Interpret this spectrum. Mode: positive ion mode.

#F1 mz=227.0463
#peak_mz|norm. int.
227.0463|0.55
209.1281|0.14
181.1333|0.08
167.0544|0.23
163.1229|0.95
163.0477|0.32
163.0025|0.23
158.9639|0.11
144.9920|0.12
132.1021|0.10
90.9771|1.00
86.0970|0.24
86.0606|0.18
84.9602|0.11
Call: Not annotated. Retention time: 0.8 min.

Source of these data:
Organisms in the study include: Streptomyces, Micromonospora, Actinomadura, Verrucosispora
Instrument: Q Exactive
Study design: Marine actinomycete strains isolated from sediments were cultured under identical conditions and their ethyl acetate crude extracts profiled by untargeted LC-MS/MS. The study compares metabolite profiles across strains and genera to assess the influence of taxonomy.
Medium: medium A1
Time: 7 days
Extract: ethyl acetate
Method: Q Exactive, C18, positive mode
Strain: PTE-036
Material: bacterial culture crude extract
Dataset: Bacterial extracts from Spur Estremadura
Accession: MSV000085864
